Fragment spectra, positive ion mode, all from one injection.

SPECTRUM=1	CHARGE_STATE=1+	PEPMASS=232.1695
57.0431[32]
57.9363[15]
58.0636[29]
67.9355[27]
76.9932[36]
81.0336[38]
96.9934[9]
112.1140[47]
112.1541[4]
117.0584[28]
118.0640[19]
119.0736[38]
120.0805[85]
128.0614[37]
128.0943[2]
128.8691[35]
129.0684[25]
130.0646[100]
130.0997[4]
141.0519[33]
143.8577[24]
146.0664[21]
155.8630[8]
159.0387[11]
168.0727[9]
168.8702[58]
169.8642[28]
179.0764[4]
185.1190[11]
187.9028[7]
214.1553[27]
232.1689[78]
Ion C15H22NO+, likely [M+H]+ of C15H21NO; structure open. Eluted at 7.4 min.

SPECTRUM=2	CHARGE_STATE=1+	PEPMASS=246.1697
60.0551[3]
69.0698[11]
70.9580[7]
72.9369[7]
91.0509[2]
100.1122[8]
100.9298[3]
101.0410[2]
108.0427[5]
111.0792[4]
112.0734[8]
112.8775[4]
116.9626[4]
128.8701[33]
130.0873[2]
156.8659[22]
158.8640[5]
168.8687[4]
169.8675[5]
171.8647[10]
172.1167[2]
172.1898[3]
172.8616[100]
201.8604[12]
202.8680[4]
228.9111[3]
Tentative composition C12H24NO4+. Some main peaks are unassigned, so the spectrum may be mixed. Eluted at 7.5 min.

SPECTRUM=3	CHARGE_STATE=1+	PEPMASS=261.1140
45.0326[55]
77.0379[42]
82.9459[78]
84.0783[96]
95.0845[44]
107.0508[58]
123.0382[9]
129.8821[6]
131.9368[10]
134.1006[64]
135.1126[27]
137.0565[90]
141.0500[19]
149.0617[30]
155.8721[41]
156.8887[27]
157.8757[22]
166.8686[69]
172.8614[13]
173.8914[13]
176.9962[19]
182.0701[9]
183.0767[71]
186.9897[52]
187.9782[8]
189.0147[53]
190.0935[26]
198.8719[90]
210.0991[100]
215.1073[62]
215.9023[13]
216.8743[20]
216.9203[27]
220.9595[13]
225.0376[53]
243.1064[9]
Precursor loses CH2O2 to 215.1073. Fragments with one fitting formula: 45.0326 C2H5O+. Eluted at 7.5 min.

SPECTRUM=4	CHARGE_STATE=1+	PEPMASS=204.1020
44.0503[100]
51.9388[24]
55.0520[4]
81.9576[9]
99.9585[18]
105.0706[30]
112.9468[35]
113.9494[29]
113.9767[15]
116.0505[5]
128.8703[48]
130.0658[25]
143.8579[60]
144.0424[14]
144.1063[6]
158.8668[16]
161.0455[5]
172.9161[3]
Ion C12H14NO2+, likely [M+H]+ of C12H13NO2; structure open. Some main peaks are unassigned, so the spectrum may be mixed. Eluted at 7.5 min.

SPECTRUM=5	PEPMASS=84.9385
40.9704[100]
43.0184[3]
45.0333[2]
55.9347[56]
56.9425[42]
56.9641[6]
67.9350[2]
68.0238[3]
Reads as inorganic or metal-containing ion. (p = 0.80). Eluted at 7.5 min.

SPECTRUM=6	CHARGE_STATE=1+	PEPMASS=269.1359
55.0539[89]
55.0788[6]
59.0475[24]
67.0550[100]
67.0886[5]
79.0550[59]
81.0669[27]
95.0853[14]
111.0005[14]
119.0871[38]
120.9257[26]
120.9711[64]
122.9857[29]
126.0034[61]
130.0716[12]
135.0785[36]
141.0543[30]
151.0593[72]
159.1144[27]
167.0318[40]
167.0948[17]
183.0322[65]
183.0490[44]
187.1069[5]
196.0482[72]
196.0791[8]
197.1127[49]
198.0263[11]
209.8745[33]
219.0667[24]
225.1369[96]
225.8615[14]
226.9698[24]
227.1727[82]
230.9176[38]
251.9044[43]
Fragments with one fitting formula: 95.0853 C7H11+, 79.0550 C6H7+, 67.0550 C5H7+, 55.0539 C4H7+. Eluted at 7.6 min.

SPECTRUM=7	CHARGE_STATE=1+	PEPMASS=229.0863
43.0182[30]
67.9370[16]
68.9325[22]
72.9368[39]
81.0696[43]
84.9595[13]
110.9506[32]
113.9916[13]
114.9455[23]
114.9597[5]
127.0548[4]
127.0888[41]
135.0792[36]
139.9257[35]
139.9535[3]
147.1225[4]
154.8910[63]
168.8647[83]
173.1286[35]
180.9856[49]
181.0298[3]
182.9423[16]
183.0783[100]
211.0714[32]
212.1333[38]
Ion formula C14H13O3+; adduct and structure open. Some main peaks are unassigned, so the spectrum may be mixed. Eluted at 7.6 min.

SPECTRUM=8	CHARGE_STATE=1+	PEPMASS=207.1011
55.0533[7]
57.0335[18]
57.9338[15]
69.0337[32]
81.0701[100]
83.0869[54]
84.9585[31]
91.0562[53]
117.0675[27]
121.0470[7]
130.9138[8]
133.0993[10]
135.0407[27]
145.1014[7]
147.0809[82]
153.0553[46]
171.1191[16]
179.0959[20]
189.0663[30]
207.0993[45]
Ion formula C12H15O3+; adduct and structure open. Eluted at 7.6 min.

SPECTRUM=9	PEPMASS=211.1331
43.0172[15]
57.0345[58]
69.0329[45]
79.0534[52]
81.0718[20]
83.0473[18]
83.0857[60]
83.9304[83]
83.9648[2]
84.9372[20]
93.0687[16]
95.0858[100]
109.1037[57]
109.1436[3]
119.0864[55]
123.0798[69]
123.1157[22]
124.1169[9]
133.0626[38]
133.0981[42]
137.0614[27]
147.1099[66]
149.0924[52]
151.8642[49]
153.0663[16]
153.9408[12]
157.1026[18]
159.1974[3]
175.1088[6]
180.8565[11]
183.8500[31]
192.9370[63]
Ion formula C12H19O3+; adduct and structure open. Some main peaks are unassigned, so the spectrum may be mixed. Eluted at 7.7 min.

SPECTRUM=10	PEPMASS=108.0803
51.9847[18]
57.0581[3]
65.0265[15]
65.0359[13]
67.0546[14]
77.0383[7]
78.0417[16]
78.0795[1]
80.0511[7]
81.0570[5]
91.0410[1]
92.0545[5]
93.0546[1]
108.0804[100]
Tentative composition C7H10N+. Eluted at 7.7 min.

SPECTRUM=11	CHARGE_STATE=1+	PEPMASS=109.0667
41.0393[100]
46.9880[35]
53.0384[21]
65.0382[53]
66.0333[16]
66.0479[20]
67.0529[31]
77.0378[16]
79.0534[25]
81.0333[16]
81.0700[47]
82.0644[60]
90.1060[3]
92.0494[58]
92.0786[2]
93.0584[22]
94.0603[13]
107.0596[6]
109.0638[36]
Fragments with one fitting formula: 81.0700 C6H9+, 41.0393 C3H5+. Eluted at 7.7 min.

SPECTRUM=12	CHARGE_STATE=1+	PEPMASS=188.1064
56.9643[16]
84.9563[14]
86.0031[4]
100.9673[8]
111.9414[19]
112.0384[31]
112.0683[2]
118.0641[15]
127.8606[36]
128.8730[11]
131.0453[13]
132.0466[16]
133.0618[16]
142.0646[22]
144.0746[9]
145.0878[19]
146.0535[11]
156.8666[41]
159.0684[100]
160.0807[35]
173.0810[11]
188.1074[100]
Tentative composition C12H14NO+. Some main peaks are unassigned, so the spectrum may be mixed. Eluted at 7.7 min.

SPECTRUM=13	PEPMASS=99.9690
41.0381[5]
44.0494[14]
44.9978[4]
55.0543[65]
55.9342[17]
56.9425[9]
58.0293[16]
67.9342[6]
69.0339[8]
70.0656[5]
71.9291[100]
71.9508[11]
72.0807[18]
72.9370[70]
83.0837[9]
Unassigned. Eluted at 7.7 min.

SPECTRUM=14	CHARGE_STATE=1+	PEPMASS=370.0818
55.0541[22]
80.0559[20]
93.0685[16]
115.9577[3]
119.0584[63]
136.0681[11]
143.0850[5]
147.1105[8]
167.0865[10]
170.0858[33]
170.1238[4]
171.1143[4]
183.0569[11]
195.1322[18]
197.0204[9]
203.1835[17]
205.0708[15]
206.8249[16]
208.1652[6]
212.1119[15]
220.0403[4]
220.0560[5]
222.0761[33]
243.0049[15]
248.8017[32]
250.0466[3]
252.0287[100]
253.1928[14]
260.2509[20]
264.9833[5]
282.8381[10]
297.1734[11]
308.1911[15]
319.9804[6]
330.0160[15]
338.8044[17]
Tentative composition C16H15F3N3O2S+. Eluted at 7.7 min.

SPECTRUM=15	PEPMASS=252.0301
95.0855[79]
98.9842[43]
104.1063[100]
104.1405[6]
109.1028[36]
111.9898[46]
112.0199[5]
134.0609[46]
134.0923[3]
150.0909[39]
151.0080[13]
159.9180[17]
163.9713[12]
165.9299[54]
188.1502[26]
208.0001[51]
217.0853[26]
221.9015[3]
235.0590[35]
No confident match or formula. Eluted at 7.7 min.

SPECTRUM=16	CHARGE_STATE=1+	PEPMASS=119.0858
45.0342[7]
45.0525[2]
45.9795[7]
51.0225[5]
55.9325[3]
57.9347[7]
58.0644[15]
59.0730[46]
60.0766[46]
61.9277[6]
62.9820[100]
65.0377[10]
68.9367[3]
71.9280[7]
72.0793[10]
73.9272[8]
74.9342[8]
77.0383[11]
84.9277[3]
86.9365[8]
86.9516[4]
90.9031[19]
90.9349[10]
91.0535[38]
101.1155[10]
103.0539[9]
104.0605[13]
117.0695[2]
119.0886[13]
Tentative composition C9H11+. Possibly formed in the source. Some main peaks are unassigned, so the spectrum may be mixed. Eluted at 7.8 min.

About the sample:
Source: Homo sapiens
Instrument: 6545 Q-TOF LC/MS
Method: reversed-phase LC
Dose: 5 uL injection
Study: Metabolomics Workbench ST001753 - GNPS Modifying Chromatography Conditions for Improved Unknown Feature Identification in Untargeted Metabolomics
Tags: GNPS
Accession: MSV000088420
